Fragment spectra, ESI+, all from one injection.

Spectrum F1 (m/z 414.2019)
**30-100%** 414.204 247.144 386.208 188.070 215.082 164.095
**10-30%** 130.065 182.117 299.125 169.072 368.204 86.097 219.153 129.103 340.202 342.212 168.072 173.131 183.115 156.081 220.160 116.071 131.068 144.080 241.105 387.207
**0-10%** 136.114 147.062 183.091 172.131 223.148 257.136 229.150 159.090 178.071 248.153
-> C22H28N3O5+; most likely C22H27N3O5 as [M+H]+. No structure assigned. This scan alone may not settle the call. Confidence 0.73. RT = 3.3 min.
Fragment ions: 86.097 C5H12N+; 116.071 C5H10NO2+; 130.065 C9H8N+; 144.080 C10H10N+; 156.081 C11H10N+; 164.095 C9H12N2O+•; 169.072 C8H11NO3+•; 172.131 C9H18NO2+; 173.131 C13H17+; 178.071 C6H12NO5+; 182.117 C10H16NO2+; 183.091 C12H11N2+; 183.115 C14H15+; 188.070 C11H10NO2+; 215.082 C12H11N2O2+ (C10H17NO3 lost); 223.148 C17H19+ (C5H9N3O5 lost); 241.105 C12H17O5+ (C10H11N3 lost); 247.144 C14H19N2O2+ (C8H9NO3 lost); 248.153 C14H20N2O2+•; 386.208 C21H28N3O4+ (CO lost); 414.204 C22H28N3O5+ precursor

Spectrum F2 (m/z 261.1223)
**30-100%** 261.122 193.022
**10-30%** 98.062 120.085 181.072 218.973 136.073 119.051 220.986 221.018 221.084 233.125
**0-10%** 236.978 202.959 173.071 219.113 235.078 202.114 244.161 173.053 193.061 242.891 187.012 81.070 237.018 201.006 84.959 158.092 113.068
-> Ion formula probably C14H17N2O3+. The call may need more than this one scan. Some main peaks are unassigned, so the spectrum may be mixed. RT = 4.2 min

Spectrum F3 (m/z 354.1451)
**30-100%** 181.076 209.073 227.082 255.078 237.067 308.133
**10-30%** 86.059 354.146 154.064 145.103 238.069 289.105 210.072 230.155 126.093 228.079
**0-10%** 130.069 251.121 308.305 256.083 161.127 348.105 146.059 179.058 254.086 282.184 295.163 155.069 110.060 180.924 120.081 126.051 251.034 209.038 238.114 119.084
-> C19H20N3O4+; most likely C19H19N3O4 as [M+H]+. No structure assigned. This scan alone may not settle the call. Confidence 0.73. RT = 3.6 min.
Fragment ions: 86.059 C4H8NO+; 110.060 C6H8NO+; 119.084 C9H11+; 120.081 C8H10N+; 146.059 C9H8NO+; 154.064 C11H8N+; 181.076 C12H9N2+ (C7H11NO4 lost); 227.082 C13H11N2O2+ (C6H9NO2 lost); 228.079 C17H10N+ (C2H10N2O4 lost); 255.078 C17H9N3+•; 289.105 C14H15N3O4+•; 354.146 C19H20N3O4+ precursor

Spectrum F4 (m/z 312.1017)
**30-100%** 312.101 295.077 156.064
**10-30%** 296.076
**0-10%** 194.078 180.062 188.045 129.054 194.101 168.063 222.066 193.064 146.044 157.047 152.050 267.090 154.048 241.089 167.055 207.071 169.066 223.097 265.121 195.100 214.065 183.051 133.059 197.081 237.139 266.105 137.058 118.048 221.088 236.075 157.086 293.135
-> Ranked ion formulas (unconfirmed): C15H16F2NO4+ (score 0.47, explains 78%). RT = 2.9 min

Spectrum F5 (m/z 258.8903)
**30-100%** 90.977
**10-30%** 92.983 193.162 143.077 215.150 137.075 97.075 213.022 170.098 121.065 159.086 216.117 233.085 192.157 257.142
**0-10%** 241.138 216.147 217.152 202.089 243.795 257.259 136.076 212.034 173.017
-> No confident match or formula. RT = 9.9 min

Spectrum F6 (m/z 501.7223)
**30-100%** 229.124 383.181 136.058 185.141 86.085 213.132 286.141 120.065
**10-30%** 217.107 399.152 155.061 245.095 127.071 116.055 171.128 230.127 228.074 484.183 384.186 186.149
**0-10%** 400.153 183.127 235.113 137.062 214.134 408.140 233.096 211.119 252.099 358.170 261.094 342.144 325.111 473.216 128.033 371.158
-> Low-mass fragments fit 128.033 C5H6NO3+, 120.065 C4H10NO3+. RT = 2.9 min

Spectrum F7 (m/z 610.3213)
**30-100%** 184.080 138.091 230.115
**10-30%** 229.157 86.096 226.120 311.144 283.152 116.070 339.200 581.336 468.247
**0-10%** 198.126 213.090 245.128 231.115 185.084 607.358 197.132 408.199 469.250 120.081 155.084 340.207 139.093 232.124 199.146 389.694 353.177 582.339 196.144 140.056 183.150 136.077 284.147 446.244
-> Low-mass fragments fit 120.081 C8H10N+, 116.070 C5H10NO2+, 86.096 C5H12N+. Ranked ion formulas (unconfirmed): C31H48NO11+ (score 0.20, explains 90%). RT = 3.2 min

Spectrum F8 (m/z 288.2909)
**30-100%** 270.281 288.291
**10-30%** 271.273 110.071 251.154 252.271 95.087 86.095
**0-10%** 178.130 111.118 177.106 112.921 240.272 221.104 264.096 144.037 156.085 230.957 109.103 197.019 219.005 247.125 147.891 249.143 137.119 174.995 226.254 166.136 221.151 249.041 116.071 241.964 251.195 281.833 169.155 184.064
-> The ion is C17H38NO2+. This scan alone may not settle the call. RT = 3.9 min

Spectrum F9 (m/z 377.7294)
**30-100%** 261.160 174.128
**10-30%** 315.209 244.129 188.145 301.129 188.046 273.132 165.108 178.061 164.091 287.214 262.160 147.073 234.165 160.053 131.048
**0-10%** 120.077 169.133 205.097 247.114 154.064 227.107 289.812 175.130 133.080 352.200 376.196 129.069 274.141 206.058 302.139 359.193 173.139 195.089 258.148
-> Low-mass fragments fit 174.128 C12H16N+. RT = 3.3 min

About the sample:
Study organism: Homo sapiens
Acquired on: maXis
Material: culture supernatant
Strain: Bacteroides ovatus 3 8 47FAA
Setting: anaerobic
Method: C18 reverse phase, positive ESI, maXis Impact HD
Extract: SPE, 100% methanol elution
Medium: tryptic soy broth
Dataset: HMP cultures full set
Repository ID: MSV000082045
